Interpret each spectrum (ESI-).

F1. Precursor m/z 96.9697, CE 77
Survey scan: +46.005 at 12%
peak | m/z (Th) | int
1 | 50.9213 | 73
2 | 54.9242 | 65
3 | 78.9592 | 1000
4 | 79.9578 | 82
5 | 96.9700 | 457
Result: Best ion formula, uncertain: CH2ClO3-. (p = 0.75). Observed at 16.5 min.
Fragment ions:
78.9592 CClO2-
96.9700 precursor
Candidates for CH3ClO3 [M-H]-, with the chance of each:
chloromethanetriol, OC(O)(O)Cl (0.37)
other (0.63)

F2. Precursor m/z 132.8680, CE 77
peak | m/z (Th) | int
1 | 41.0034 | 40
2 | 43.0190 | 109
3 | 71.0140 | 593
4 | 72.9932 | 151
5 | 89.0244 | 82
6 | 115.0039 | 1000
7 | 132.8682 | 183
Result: Formula: undetermined. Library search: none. The spectrum may be mixed. Observed at 16.5 min.

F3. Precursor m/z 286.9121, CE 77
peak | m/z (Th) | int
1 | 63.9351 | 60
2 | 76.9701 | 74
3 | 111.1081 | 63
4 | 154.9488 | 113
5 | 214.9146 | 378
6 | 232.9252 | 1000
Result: Reads as inorganic or metal-containing ion. This scan alone may not settle the call. (p = 0.78). Observed at 16.5 min.

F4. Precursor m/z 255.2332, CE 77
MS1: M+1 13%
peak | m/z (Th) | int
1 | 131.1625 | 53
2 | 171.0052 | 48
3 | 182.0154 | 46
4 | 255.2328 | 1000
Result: Composition C16H31O2-; not identified further. Observed at 16.5 min.

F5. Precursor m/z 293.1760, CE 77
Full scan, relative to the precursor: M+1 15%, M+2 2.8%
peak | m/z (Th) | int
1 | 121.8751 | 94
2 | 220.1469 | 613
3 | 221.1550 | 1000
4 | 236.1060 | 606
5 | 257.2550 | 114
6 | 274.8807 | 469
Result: Formula candidates: C17H25O4- 0.79. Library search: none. Observed at 16.5 min.

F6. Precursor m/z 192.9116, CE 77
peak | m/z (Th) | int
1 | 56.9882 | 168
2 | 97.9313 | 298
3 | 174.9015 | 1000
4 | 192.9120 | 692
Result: Reads as inorganic or metal-containing ion. (p = 0.80). Observed at 16.5 min.

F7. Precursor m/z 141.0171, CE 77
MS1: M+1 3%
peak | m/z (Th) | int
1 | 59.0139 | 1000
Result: Best ion formula, uncertain: C4H6NaO4-. Another ion of the same compound would help confirm this. (p = 0.87). Observed at 16.5 min.
Fragment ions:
59.0139 C2H3O2-

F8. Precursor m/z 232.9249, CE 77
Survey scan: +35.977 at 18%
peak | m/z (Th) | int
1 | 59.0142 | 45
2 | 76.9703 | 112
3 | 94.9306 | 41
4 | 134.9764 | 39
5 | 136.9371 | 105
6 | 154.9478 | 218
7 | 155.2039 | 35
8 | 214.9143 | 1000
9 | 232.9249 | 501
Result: Reads as inorganic or metal-containing ion. (p = 0.80). Observed at 16.5 min.

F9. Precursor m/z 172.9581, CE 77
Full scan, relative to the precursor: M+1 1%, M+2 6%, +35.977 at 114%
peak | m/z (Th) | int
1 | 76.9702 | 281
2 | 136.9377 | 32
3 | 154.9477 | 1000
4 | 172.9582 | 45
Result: Reads as inorganic or metal-containing ion. (p = 0.80). Observed at 16.5 min.

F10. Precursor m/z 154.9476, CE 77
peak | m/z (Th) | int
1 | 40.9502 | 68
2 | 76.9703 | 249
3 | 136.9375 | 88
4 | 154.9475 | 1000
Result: Best ion formula, uncertain: C2H3O4S2-. (p = 0.75) The spectrum may be mixed. Observed at 16.5 min.
Fragment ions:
76.9703 CHO2S-
136.9375 C2HO3S2-
154.9475 precursor

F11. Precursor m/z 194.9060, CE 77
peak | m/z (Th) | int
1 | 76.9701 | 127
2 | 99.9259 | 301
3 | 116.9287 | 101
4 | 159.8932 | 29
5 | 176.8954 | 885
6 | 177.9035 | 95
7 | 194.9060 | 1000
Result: Reads as inorganic or metal-containing ion. (p = 0.80). Observed at 16.5 min.

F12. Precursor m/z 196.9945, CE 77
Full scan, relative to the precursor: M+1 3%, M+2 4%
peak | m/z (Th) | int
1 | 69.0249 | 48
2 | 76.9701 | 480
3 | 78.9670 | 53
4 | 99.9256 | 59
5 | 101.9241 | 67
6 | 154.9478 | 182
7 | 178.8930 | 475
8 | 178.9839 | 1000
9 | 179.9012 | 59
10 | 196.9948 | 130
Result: Reads as inorganic or metal-containing ion. (p = 0.80). Observed at 16.5 min.

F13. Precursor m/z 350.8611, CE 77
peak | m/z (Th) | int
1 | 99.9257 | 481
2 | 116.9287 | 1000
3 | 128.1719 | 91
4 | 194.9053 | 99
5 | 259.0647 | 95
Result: Reads as inorganic or metal-containing ion. (p = 0.80). Observed at 16.5 min.

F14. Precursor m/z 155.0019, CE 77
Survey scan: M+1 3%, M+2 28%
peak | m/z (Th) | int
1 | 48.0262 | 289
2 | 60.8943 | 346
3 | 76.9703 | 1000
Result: Best ion formula, uncertain: C3H7O5S-. (p = 0.83). Observed at 16.5 min.
Fragment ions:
76.9703 CHO2S-
Candidates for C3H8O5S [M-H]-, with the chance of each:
methyl 2,2-dihydroxyethanesulfonate, COS(=O)(=O)CC(O)O (0.14)
2-hydroxypropan-2-yl hydrogen sulfate, CC(C)(O)OS(=O)(=O)O (0.04)
other (0.82)

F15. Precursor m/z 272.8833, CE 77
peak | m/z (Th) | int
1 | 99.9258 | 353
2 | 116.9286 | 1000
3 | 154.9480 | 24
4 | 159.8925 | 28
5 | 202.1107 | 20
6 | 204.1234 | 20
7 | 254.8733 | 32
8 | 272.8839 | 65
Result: Reads as inorganic or metal-containing ion. This scan alone may not settle the call. (p = 0.78). Observed at 16.5 min.

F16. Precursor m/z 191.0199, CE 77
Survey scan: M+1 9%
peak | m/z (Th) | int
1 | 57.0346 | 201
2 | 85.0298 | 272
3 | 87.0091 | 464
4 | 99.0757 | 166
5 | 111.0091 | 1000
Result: Tentatively Citric acid, O=C(O)CC(O)(CC(=O)O)C(=O)O (C6H8O7, [M-H]-). Class: Carboxylic acids and derivatives. (p = 0.52). Observed at 16.5 min.
Fragment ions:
57.0346 C3H5O-
85.0298 C4H5O2-
87.0091 C3H3O3-
111.0091 C5H3O3-
Candidates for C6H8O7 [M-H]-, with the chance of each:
Citric acid, O=C(O)CC(O)(CC(=O)O)C(=O)O (0.52)
2-(dioxiran-3-ylmethyl)-2-hydroxybutanedioic acid, O=C(O)CC(O)(CC1OO1)C(=O)O (0.08)
Glucaro-1,4-lactone, O=C1OC(C(O)C(=O)O)C(O)C1O (0.04)
other (0.36)

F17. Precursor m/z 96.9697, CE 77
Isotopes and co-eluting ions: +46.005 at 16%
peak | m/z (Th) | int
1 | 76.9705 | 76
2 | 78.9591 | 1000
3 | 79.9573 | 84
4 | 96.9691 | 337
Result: Best ion formula, uncertain: CH2ClO3-. This scan alone may not settle the call. (p = 0.87). Observed at 16.5 min.
Fragment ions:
78.9591 CClO2-
96.9691 precursor
Candidates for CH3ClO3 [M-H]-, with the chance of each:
chloromethanetriol, OC(O)(O)Cl (0.21)
other (0.79)

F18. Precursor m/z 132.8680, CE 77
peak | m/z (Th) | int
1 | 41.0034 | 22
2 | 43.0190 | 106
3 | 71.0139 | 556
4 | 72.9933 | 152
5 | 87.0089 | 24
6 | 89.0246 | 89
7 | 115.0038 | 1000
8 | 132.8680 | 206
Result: Formula: undetermined. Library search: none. The spectrum may be mixed. Observed at 16.5 min.

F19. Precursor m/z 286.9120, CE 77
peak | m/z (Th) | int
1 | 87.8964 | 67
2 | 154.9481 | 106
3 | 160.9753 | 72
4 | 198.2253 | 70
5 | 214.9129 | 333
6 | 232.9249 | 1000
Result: Reads as inorganic or metal-containing ion. This scan alone may not settle the call. (p = 0.78). Observed at 16.6 min.

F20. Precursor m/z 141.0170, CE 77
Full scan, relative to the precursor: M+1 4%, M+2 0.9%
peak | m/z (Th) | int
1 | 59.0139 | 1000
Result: Best ion formula, uncertain: C4H6NaO4-. Another ion of the same compound would help confirm this. (p = 0.87). Observed at 16.6 min.
Fragment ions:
59.0139 C2H3O2-

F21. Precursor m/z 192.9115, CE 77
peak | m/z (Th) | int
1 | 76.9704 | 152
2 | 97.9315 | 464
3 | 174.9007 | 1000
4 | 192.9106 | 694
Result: Reads as inorganic or metal-containing ion. This scan alone may not settle the call. (p = 0.78). Observed at 16.6 min.

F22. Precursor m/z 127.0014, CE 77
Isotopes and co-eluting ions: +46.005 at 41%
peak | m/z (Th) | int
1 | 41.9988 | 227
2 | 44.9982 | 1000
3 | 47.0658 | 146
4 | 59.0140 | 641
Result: Probably not a sample metabolite as such: salt cluster ion, C3H4O4Na-. (p = 0.97). Observed at 16.6 min.

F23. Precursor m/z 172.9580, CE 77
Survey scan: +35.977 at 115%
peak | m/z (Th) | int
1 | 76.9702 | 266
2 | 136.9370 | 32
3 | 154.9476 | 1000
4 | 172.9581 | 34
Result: Best ion formula, uncertain: C2H5O5S2-. Another ion of the same compound would help confirm this. (p = 0.83). Observed at 16.6 min.
Fragment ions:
76.9702 CHO2S-
154.9476 C2H3O4S2-
172.9581 precursor

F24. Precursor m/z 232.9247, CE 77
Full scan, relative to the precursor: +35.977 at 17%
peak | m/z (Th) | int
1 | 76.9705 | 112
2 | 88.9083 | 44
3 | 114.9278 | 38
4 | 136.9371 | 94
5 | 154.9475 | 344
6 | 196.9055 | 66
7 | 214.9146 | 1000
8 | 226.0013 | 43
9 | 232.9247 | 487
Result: Reads as inorganic or metal-containing ion. (p = 0.80). Observed at 16.6 min.

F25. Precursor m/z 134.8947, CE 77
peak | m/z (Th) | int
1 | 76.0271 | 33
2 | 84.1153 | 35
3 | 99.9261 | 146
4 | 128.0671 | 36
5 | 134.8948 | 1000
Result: Reads as inorganic or metal-containing ion. This scan alone may not settle the call. (p = 0.78). Observed at 16.6 min.

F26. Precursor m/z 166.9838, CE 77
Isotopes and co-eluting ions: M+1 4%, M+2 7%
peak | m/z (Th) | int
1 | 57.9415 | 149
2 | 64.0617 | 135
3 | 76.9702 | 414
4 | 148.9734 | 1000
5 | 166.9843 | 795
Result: Best ion formula, uncertain: C4H7O3S2-. This scan alone may not settle the call. (p = 0.86). Observed at 16.6 min.
Fragment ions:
76.9702 CHO2S-
148.9734 C4H5O2S2-
166.9843 precursor

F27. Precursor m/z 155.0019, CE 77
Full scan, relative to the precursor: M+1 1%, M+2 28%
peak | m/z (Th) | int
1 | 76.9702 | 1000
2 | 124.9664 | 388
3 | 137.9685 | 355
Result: Best ion formula, uncertain: C3H7O5S-. (p = 0.83). Observed at 16.6 min.
Fragment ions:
76.9702 CHO2S-
Candidates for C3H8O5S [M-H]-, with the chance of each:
methyl 2,2-dihydroxyethanesulfonate, COS(=O)(=O)CC(O)O (0.14)
2-hydroxypropan-2-yl hydrogen sulfate, CC(C)(O)OS(=O)(=O)O (0.04)
other (0.82)

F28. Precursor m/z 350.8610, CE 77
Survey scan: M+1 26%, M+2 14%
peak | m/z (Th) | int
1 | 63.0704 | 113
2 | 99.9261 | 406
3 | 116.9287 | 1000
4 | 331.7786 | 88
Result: Reads as inorganic or metal-containing ion. (p = 0.65). Observed at 16.6 min.

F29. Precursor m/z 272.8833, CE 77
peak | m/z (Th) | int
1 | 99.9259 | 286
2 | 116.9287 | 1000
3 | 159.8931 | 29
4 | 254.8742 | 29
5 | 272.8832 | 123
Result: Reads as inorganic or metal-containing ion. This scan alone may not settle the call. (p = 0.78). Observed at 16.6 min.

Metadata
Sample origin: Escherichia coli
Mass spectrometer: Thermo Orbitrap Exploris 240
Time: 4 h
Material: bacterial cell pellet
Strain: clinical isolate
Treatment: untreated growth control
Project: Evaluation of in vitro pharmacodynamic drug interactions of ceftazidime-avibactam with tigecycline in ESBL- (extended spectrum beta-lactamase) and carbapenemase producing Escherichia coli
